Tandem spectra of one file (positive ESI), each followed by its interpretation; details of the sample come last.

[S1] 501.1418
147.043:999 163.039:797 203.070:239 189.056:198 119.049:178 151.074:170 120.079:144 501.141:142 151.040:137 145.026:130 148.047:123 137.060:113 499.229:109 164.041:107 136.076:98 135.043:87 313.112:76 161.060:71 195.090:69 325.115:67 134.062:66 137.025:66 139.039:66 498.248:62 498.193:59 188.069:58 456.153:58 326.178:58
By mass alone: 139.039 C7H7O3+, 136.076 C8H10NO+. Observed at 260 s.

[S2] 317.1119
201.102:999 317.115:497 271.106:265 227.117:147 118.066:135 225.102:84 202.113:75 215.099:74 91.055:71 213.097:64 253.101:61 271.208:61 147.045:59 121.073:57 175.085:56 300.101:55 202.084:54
Likely formula C16H16N2O5 ([M+H]+, ion C16H17N2O5+). Likely class: Carboxylic acids and derivatives. Estimated probability 0.70. Observed at 285 s.
Chance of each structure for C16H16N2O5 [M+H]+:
CCC1=NC(=Cc2ccccc2)C(=O)N1C(CC(=O)O)C(=O)O (in silico) 0.11
not listed 0.89
Fragment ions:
317.115: precursor
227.117: C14H15N2O+ (loss of C2H2O4)
225.102: C14H13N2O+ (loss of C2H4O4)
201.102: C12H13N2O+
118.066: C8H8N+
91.055: C7H7+

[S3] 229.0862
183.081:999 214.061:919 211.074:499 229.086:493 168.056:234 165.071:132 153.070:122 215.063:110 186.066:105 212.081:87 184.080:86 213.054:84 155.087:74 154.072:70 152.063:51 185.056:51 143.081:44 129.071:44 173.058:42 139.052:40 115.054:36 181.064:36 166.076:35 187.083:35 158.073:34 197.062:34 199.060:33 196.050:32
Tentative composition C14H13O3+. This spectrum alone may not be enough to confirm it. Estimated probability 0.72. Observed at 262 s.
Chance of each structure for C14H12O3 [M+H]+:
Pannarol, Cc1cc(O)c2c(c1)oc1cc(O)cc(C)c12 0.17
3,7-dimethyldibenzofuran-1,9-diol, Cc1cc(O)c2c(c1)oc1cc(C)cc(O)c12 0.04
3,7-dihydroxy-1,9-dimethyldibenzofuran, Cc1cc(O)cc2oc3cc(O)cc(C)c3c12 0.03
9-methylfluorene-2,7,9-triol, CC1(O)c2cc(O)ccc2-c2ccc(O)cc21 0.03
not listed 0.73
Fragment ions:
229.086: precursor
211.074: C14H11O2+ (loss of H2O)
183.081: C13H11O+ (loss of CH2O2)
168.056: C12H8O+•
153.070: C12H9+ (loss of C2H4O3)
129.071: C10H9+

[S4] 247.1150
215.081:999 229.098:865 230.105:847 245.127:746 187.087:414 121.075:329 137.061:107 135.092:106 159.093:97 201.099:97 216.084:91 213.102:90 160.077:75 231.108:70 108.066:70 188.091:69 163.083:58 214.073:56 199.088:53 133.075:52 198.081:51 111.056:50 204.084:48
By mass alone: 135.092 C8H11N2+, 108.066 C3H10NO3+. Observed at 274 s.

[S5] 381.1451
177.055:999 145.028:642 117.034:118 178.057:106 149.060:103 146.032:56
Likely COc1cc(C=CC(=O)NC(Cc2c[nH]c3ccccc23)C(=O)O)ccc1O or a close isomer (C21H20N2O5, [M+H]+). Estimated probability 0.83. Observed at 287 s.
Chance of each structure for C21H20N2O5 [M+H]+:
COc1cc(C=CC(=O)NC(Cc2c[nH]c3ccccc23)C(=O)O)ccc1O 0.45
COc1cc(C=CC(=O)OC(=O)C(N)Cc2c[nH]c3ccccc23)ccc1O (in silico) 0.05
not listed 0.50
Fragment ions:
177.055: C10H9O3+
149.060: C9H9O2+
145.028: C9H5O2+
117.034: C8H5O+

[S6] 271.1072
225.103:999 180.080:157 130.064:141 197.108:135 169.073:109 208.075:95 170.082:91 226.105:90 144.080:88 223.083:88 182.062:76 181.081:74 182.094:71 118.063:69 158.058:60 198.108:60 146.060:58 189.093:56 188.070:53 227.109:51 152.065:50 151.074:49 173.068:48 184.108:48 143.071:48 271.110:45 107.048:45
Tentative formulas, best first: C15H15N2O3+ 0.53. If right, neutral C15H14N2O3, [M+H]+. If C15H15N2O3+: assigned ions: 225.103 C14H13N2O+, 208.075 C14H10NO+, 188.070 C11H10NO2+, 180.080 C13H10N+, 146.060 C9H8NO+, 143.071 C7H11O3+, 130.064 C9H8N+. Neutral losses: CH2O2 to 225.103. Observed at 263 s.

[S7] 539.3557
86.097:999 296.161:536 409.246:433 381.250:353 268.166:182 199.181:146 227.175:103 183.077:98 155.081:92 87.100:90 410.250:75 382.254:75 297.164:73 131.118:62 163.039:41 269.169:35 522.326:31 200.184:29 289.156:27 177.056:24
By mass alone: 155.081 C7H11N2O2+, 131.118 C6H15N2O+. Observed at 270 s.

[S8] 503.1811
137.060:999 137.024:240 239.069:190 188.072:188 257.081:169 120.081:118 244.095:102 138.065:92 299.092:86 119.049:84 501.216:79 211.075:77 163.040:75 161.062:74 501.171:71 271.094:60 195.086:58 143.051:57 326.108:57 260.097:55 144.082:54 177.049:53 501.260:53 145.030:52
By mass alone: 137.060 C8H9O2+, 120.081 C8H10N+, 119.049 C8H7O+. Observed at 292 s.

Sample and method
Source given for the study: food metagenome
Mass spectrometer: maXis
Preparation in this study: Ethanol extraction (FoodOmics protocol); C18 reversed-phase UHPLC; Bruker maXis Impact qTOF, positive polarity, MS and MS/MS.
Material: coffee
Extract: ethanol
Method: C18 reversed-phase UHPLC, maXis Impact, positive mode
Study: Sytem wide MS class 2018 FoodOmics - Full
